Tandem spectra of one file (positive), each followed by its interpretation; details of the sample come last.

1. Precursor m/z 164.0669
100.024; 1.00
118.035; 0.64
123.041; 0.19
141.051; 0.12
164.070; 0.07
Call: Likely magnesium adduct ion: MgC6H10N3O+. (p = 0.56). Eluted at 624 s.

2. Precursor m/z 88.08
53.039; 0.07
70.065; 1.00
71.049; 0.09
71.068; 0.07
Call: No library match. No formula scored well. Eluted at 625 s.

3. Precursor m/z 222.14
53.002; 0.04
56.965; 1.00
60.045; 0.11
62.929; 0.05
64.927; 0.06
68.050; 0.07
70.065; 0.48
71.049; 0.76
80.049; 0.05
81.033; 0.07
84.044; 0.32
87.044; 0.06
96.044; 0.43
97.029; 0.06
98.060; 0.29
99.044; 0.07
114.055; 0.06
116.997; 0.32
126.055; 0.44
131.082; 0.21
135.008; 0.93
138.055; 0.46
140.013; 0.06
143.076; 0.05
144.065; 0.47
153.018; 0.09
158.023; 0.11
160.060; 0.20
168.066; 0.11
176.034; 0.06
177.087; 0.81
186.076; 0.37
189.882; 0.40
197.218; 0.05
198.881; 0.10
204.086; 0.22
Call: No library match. No formula scored well. Eluted at 625 s.

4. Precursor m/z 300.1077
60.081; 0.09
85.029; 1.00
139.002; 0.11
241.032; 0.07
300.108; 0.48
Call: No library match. No formula scored well. Fragments with one fitting formula: 85.029 C4H5O2+, 60.081 C3H10N+. Possible markers: 85.029 (the acylcarnitine marker). Eluted at 626 s.

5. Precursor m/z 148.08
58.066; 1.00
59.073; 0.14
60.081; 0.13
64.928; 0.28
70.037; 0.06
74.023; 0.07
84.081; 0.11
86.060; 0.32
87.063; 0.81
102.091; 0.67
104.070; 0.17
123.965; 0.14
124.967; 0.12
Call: Tentative composition C5H11N2O3+. What was isolated is the M+1 isotope of that ion. Eluted at 626 s.

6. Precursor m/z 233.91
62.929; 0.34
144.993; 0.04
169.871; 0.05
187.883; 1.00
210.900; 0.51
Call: Reads as inorganic or metal-containing ion. (p = 0.80). Eluted at 627 s.

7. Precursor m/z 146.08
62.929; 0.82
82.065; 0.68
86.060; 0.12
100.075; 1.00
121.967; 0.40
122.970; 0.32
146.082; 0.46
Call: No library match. No formula scored well. Fragments with one fitting formula: 100.075 C5H10NO+, 86.060 C4H8NO+, 82.065 C5H8N+. Eluted at 627 s.

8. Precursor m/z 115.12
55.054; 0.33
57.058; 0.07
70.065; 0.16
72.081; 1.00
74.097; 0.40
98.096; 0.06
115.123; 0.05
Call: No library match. No formula scored well. Eluted at 628 s.

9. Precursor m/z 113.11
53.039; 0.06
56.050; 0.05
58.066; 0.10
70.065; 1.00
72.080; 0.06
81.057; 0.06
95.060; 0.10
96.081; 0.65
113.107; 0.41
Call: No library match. No formula scored well. Eluted at 628 s.

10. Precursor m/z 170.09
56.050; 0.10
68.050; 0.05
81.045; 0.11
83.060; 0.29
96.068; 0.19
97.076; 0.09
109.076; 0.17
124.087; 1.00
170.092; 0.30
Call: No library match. No formula scored well. Fragments with one fitting formula: 56.050 C3H6N+. Eluted at 628 s.

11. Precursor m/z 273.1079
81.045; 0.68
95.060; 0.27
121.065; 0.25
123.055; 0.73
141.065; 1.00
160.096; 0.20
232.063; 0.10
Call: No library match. No formula scored well. Fragments with one fitting formula: 121.065 C8H9O+, 95.060 C5H7N2+, 81.045 C4H5N2+. Eluted at 628 s.

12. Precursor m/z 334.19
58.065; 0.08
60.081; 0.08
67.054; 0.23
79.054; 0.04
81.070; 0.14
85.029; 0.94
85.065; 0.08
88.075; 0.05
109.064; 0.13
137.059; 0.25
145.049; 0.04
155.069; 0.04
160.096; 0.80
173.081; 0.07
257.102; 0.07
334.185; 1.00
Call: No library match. No formula scored well. Fragments with one fitting formula: 160.096 C7H14NO3+, 109.064 C7H9O+, 88.075 C4H10NO+, 85.065 C5H9O+, 85.029 C4H5O2+, 81.070 C6H9+, 67.054 C5H7+, 60.081 C3H10N+, 58.065 C3H8N+. Possible markers: 85.029 (the acylcarnitine marker). Eluted at 629 s.

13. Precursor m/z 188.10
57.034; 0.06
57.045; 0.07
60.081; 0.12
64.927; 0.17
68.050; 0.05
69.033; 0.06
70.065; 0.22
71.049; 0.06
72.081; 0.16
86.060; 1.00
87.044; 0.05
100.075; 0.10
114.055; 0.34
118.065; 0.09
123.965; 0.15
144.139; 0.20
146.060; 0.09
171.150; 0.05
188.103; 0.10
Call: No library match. No formula scored well. Fragments with one fitting formula: 60.081 C3H10N+. Eluted at 629 s.

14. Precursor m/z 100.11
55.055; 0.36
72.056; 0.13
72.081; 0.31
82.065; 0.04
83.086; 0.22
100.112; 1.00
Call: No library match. No formula scored well. Fragments with one fitting formula: 72.081 C4H10N+. Eluted at 629 s.

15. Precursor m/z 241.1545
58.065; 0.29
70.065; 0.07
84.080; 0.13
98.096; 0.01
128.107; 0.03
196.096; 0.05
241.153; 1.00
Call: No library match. No formula scored well. Fragments with one fitting formula: 128.107 C7H14NO+, 84.080 C5H10N+, 70.065 C4H8N+, 58.065 C3H8N+. Possible markers: 84.080 (lysine or pipecolate immonium), 70.065 (proline immonium). Eluted at 630 s.

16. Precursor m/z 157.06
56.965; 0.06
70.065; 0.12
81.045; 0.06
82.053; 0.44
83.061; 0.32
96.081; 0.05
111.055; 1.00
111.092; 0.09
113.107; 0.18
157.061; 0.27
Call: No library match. No formula scored well. Fragments with one fitting formula: 111.055 C5H7N2O+, 83.061 C4H7N2+, 81.045 C4H5N2+, 70.065 C4H8N+. Eluted at 630 s.

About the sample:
Organism or sample type: Homo sapiens
MS platform: Q Exactive
Extract: chloroform/methanol/water (1:3:1)
Clinical group: resistant hypertension patients
Smoking: NonSmoker
Method: pHILIC, Q Exactive, positive mode MS/MS
Material: urine
Dataset: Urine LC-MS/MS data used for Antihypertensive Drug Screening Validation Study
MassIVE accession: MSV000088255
